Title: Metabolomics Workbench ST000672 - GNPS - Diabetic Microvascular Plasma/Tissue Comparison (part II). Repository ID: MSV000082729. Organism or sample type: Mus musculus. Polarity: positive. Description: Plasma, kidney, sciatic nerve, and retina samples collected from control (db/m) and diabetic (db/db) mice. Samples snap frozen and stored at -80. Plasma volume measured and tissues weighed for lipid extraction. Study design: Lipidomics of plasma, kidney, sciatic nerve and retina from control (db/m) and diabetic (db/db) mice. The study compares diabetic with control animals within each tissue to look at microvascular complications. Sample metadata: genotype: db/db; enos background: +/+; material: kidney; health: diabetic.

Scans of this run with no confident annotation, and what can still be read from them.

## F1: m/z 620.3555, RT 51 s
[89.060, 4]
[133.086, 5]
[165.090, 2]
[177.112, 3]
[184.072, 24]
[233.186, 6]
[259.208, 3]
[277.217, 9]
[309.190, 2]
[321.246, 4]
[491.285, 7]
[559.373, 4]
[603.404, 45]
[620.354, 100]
Best ion formula, uncertain: C30H55NO10P+. This scan alone may not settle the call.

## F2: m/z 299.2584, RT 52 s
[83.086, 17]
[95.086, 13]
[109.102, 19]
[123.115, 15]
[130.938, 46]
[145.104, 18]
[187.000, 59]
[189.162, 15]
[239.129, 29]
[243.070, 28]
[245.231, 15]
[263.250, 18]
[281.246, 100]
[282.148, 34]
Composition C18H35O3+; not identified further. This scan alone may not settle the call.

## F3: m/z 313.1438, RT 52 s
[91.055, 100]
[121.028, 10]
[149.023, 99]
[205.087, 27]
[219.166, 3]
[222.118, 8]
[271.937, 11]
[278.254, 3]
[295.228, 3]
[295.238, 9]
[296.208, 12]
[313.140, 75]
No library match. Ranked ion formulas (unconfirmed): C19H21O4+ (score 0.32, explains 60%). Small ions: 91.055 C7H7+.

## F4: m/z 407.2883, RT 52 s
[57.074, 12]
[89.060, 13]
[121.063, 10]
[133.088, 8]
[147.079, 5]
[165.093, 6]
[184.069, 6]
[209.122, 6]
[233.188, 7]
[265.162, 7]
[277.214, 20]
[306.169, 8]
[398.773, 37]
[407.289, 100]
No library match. Formula: undetermined. Small ions: 89.060 C4H9O2+.

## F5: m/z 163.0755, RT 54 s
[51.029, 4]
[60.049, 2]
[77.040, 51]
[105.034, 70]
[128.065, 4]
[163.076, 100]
Best ion formula, uncertain: C10H11O2+. Possibly formed in the source. (p = 0.61).
Peak assignments: 163.076: precursor | 105.034: C7H5O+ (loss of C3H6O)

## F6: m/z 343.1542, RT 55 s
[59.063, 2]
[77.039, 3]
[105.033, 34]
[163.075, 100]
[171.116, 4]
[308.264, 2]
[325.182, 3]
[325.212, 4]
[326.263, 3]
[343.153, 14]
[M+H]+ of C20H22O5; best candidate, uncertain: Di(propylene glycol) dibenzoate, CC(COCC(C)OC(=O)c1ccccc1)OC(=O)c1ccccc1. (p = 0.68).
Peak assignments: 343.153: precursor | 171.116: C13H15+ (loss of C7H8O5) | 163.075: C10H11O2+ (loss of C10H12O3) | 105.033: C7H5O+
Possible structures for C20H22O5 [M+H]+ (probability): Di(propylene glycol) dibenzoate, CC(COCC(C)OC(=O)c1ccccc1)OC(=O)c1ccccc1: 0.68 | 2-(2-benzoyloxypropoxy)propyl benzoate, CC(COC(=O)c1ccccc1)OCC(C)OC(=O)c1ccccc1: 0.09 | 3-(3-benzoyloxypropoxy)propyl benzoate, O=C(OCCCOCCCOC(=O)c1ccccc1)c1ccccc1: 0.08 | 2-(1-benzoyloxypropan-2-yloxy)propyl benzoate, CC(COC(=O)c1ccccc1)OC(C)COC(=O)c1ccccc1: 0.08 | not listed: 0.07

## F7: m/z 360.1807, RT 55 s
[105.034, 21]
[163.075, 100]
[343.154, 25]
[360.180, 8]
[M+NH4]+ of C20H22O5; a weak lead is Di(propylene glycol) dibenzoate, CC(COCC(C)OC(=O)c1ccccc1)OC(=O)c1ccccc1 or something close to it. (p = 0.58).
Peak assignments: 360.180: precursor | 343.154: C20H23O5+ (loss of NH3) | 163.075: C10H11O2+ (loss of C10H15NO3) | 105.034: C7H5O+
Possible structures for C20H22O5 [M+NH4]+ (probability): Di(propylene glycol) dibenzoate, CC(COCC(C)OC(=O)c1ccccc1)OC(=O)c1ccccc1: 0.40 | 3-(3-benzoyloxypropoxy)propyl benzoate, O=C(OCCCOCCCOC(=O)c1ccccc1)c1ccccc1: 0.08 | 2-(2-benzoyloxypropoxy)propyl benzoate, CC(COC(=O)c1ccccc1)OCC(C)OC(=O)c1ccccc1: 0.04 | 2-(1-benzoyloxypropan-2-yloxy)propyl benzoate, CC(COC(=O)c1ccccc1)OC(C)COC(=O)c1ccccc1: 0.03 | not listed: 0.45

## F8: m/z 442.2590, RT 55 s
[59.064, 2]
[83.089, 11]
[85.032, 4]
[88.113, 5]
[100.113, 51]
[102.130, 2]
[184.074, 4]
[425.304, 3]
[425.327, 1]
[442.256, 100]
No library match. Formula: undetermined. Small ions: 100.113 C6H14N+, 88.113 C5H14N+.

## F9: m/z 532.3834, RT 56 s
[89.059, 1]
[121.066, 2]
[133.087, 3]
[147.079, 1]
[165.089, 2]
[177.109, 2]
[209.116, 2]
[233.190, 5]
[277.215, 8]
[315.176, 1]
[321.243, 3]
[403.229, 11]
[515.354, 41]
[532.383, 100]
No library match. Formula: undetermined. Small ions: 133.087 C6H13O3+, 121.066 C8H9O+.

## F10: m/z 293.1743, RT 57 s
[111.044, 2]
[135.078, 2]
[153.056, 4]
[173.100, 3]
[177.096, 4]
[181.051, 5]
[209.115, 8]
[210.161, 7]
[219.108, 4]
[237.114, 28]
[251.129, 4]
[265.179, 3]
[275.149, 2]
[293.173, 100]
C17H25O4+; most likely C17H24O4 as [M+H]+. No structure assigned. (p = 0.76).
Peak assignments: 293.173: precursor | 265.179: C16H25O3+ (loss of CO) | 251.129: C14H19O4+ (loss of C3H6) | 237.114: C13H17O4+ (loss of C4H8) | 181.051: C9H9O4+ (loss of C8H16) | 153.056: C8H9O3+ (loss of C9H16O) | 111.044: C6H7O2+ (loss of C11H18O2)

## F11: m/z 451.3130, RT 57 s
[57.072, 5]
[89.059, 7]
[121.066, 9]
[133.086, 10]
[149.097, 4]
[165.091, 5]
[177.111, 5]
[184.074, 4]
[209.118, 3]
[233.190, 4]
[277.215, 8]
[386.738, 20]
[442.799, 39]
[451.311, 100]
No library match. Formula: undetermined. Small ions: 149.097 C10H13O+, 121.066 C8H9O+, 89.059 C4H9O2+.

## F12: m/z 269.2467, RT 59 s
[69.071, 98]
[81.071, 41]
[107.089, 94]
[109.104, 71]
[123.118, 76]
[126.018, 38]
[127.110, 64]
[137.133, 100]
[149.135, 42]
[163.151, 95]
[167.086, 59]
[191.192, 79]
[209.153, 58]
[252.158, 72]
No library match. Formula: undetermined. Small ions: 137.133 C10H17+, 123.118 C9H15+.

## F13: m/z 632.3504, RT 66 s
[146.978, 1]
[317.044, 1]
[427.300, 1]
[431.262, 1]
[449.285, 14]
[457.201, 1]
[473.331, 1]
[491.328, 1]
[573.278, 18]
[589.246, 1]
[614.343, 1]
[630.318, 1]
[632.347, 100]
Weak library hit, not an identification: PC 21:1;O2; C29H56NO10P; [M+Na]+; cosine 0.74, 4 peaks. Ranked ion formulas (unconfirmed): C29H56NNaO10P+ (score 0.38, explains 90%). Neutral losses: C3H9N to 573.278.

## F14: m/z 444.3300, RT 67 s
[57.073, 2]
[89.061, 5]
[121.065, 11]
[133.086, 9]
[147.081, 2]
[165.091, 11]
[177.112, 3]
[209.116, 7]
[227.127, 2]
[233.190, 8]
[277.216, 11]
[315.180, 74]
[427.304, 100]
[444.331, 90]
[M+NH4]+ of C24H42O6, probably CC(C)(C)CC(C)(C)c1ccc(OCCOCCOCCOCCOCCO)cc1. (p = 0.74).
Peak assignments: 444.331: precursor | 427.304: C24H43O6+ (loss of NH3) | 315.180: C16H27O6+ from *c1ccc(OCCOCCOCCOCCOCCO)cc1 | 233.190: C16H25O+ from *CCOc1ccc(C(C)(C)CC(C)(C)C)cc1 | 209.116: C12H17O3+ | 165.091: C10H13O2+ | 121.065: C8H9O+
Possible structures for C24H42O6 [M+NH4]+ (probability): CC(C)(C)CC(C)(C)c1ccc(OCCOCCOCCOCCOCCO)cc1: 0.74 | CCCCCC(C)(C)c1ccc(OCCOCCOCCOCCOCCO)cc1: 0.05 | not listed: 0.21

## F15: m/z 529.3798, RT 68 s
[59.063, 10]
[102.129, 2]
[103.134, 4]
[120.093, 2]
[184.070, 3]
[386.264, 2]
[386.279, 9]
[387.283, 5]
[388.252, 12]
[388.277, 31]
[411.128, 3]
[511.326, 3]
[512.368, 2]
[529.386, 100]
Best ion formula, uncertain: C28H53N2O7+. This ion alone may not settle the call.
